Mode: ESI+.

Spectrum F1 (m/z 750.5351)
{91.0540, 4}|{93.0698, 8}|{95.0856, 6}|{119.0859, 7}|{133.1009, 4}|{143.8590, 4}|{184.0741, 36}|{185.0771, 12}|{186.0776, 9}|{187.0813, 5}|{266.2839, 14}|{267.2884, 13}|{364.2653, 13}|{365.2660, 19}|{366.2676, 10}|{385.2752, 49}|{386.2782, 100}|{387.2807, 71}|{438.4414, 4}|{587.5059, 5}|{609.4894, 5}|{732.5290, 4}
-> Small ions: 119.0859 C9H11+, 95.0856 C7H11+, 93.0698 C7H9+. Retention 19.8 min.

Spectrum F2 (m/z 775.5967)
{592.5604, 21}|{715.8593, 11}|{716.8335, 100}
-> Tentative composition C42H84N2O8P+. Much of the strong signal is not assigned to this ion. Retention 19.6 min.

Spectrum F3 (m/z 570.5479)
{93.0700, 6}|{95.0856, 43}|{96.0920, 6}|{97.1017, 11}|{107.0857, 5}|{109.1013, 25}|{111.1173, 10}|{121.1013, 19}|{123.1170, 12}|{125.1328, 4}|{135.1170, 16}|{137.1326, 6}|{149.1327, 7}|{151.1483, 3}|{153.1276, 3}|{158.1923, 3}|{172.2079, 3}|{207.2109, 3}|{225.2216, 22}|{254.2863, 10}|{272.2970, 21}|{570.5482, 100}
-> Ranked ion formulas (unconfirmed): C35H72NO4+ (79% of fragment height). Assuming C35H72NO4+: peaks explained: 225.2216 C15H29O+, 207.2109 C15H27+, 153.1276 C10H17O+, 151.1483 C11H19+, 149.1327 C11H17+, 137.1326 C10H17+, 135.1170 C10H15+, 125.1328 C9H17+, 123.1170 C9H15+, 121.1013 C9H13+, 111.1173 C8H15+, 109.1013 C8H13+, 107.0857 C8H11+, 97.1017 C7H13+, 95.0856 C7H11+, 93.0700 C7H9+. Retention 20.0 min.

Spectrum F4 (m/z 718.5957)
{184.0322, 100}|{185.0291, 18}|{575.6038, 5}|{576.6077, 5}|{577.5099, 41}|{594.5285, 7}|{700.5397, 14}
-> Tentatively the lipid PE-Cer 38:1;O2 (C40H81N2O6P, [M+H]+). What was isolated is the M+1 isotope of that ion. Retention 19.6 min.

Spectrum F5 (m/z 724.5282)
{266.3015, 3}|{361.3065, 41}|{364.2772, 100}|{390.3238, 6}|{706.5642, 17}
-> Tentative composition C41H75NO7P+. A better scan would help confirm this. Retention 20.1 min.

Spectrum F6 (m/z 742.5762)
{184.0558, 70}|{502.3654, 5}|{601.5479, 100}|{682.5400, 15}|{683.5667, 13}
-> Tentative composition C42H81NO7P+. A better scan would help confirm this. Retention 20.2 min.
Peak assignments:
  502.3654 C27H53NO5P+

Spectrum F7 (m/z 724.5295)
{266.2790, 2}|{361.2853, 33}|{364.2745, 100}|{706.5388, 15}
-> Ion formula C41H75NO7P+; adduct and structure open. Class: Glycerophospholipids. A better scan would help confirm this. Retention 20.4 min.

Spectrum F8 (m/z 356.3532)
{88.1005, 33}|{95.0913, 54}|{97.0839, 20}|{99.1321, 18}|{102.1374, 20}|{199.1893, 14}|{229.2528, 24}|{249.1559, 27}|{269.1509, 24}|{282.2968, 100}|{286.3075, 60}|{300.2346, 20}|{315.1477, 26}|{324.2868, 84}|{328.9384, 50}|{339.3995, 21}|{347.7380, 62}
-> Tentative composition C22H46NO2+. Much of the strong signal is not assigned to this ion. Retention 20.2 min.

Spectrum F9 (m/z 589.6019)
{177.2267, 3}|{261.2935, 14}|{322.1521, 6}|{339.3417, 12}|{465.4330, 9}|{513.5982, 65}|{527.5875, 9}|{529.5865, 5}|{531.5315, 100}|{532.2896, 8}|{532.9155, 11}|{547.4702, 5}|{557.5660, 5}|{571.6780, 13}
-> Likely inorganic or metal-containing ion. Retention 19.9 min.

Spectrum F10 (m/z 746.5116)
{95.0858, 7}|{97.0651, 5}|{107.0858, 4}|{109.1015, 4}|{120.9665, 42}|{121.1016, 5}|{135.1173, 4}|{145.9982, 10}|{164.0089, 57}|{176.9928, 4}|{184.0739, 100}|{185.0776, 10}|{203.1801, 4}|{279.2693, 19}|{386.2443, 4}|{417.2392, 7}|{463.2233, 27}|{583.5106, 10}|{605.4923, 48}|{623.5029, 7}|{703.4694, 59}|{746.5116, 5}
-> Tentative composition C41H74NNaO7P+. Class: Glycerophospholipids. Retention 20.3 min.
Peak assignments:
  95.0858 C7H11+
  97.0651 C6H9O+
  121.1016 C9H13+
  135.1173 C10H15+
  145.9982 C2H6NNaO3P+
  164.0089 C2H8NNaO4P+
  176.9928 C3H7NaO5P+
  279.2693 C19H35O+
  386.2443 C18H38NNaO4P+
  417.2392 C19H39NaO6P+
  463.2233 C23H37NaO6P+
  583.5106 C39H67O3+
  703.4694 C39H69NaO7P+ (C2H5N lost)
  746.5116 C41H74NNaO7P+ (precursor)

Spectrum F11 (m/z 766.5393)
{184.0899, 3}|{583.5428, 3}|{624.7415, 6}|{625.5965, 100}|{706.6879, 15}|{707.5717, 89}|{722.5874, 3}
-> Ion formula C43H77NO8P+; adduct and structure open. A better scan would help confirm this. Much of the strong signal is not assigned to this ion. Retention 20.1 min.

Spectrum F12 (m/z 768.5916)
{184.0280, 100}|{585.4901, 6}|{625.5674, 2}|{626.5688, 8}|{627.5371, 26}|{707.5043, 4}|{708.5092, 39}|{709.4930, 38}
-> Tentative composition C44H83NO7P+. A better scan would help confirm this. Retention 20.1 min.
Peak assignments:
  184.0280 C8H9O3P+•
  585.4901 C38H65O4+
  627.5371 C41H71O4+
  708.5092 C41H73O7P+•

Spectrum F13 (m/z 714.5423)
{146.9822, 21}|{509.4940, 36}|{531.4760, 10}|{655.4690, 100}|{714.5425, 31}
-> Probably PC O-30:0, C38H78NO7P, as [M+Na]+. Retention 19.8 min.
Peak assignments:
  146.9822 C2H5NaO4P+
  509.4940 C33H65O3+
  531.4760 C33H64NaO3+
  655.4690 C35H69NaO7P+ (C3H9N lost)
  714.5425 C38H78NNaO7P+ (precursor)

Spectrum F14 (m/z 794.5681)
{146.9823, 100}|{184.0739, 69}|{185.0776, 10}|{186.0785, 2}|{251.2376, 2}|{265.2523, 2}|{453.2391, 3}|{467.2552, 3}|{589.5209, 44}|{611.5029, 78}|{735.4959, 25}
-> Tentative composition C43H82NNaO8P+. Class: Glycerophospholipids. Retention 19.9 min.
Peak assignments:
  146.9823 C2H5NaO4P+
  589.5209 C38H69O4+
  735.4959 C40H73NaO8P+ (C3H9N lost)

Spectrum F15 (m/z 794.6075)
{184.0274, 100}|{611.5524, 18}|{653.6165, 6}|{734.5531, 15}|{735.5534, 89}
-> Tentative composition C46H85NO7P+. A better scan would help confirm this. Retention 20.2 min.

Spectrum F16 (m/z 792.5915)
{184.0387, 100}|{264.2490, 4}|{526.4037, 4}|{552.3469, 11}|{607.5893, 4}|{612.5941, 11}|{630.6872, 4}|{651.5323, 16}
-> Tentative composition C46H83NO7P+. Retention 19.9 min.

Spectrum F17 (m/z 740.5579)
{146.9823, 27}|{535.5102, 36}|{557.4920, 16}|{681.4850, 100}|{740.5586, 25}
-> Tentatively the lipid PC O-32:1 (C40H80NO7P, [M+Na]+). Retention 19.9 min.
Peak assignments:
  146.9823 C2H5NaO4P+
  535.5102 C35H67O3+
  681.4850 C37H71NaO7P+ (C3H9N lost)
  740.5586 C40H80NNaO7P+ (precursor)

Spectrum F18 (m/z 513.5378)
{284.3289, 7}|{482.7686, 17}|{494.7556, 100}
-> Likely inorganic or metal-containing ion. Retention 20.0 min.

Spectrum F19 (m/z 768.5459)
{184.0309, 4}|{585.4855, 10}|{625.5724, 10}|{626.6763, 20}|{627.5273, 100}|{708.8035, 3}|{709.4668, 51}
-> Probably PE 38:5, C43H76NO8P, as [M+H]+. What was isolated is the M+2 isotope of that ion. Retention 19.5 min.

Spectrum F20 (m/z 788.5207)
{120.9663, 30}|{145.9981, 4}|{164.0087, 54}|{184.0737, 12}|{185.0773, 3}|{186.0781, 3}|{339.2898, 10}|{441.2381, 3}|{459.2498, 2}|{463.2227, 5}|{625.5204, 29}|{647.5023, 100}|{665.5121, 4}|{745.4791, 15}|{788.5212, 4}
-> Tentative composition C43H76NNaO8P+. Class: Glycerophospholipids. Retention 19.5 min.
Peak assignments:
  164.0087 C2H8NNaO4P+
  339.2898 C21H39O3+
  463.2227 C23H37NaO6P+
  647.5023 C41H68NaO4+
  745.4791 C41H71NaO8P+ (C2H5N lost)
  788.5212 C43H76NNaO8P+ (precursor)

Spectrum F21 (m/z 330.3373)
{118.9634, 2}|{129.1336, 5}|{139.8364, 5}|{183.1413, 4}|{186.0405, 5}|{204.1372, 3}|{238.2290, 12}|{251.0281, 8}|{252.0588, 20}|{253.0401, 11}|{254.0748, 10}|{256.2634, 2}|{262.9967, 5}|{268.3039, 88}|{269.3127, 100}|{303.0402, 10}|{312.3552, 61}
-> Ion formula C20H44NO2+; adduct and structure open. Much of the strong signal is not assigned to this ion. Retention 19.4 min.

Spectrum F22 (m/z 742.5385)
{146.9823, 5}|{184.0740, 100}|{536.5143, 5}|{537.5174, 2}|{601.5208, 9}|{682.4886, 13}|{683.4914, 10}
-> Tentative composition C41H77NO8P+. Class: Glycerophospholipids. Retention 20.1 min.
Peak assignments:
  184.0740 C5H15NO4P+
  601.5208 C39H69O4+
  683.4914 C38H70NO7P+•

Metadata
Sample origin: Homo sapiens
Instrument: LTQ Orbitrap Velos
Study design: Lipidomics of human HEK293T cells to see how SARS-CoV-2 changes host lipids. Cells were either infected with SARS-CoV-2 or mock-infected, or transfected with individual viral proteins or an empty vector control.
Strain: HEK293T
Time: 48 h
Material: cells
Treatment: viral protein NSP5 C145A mutant plasmid
Title: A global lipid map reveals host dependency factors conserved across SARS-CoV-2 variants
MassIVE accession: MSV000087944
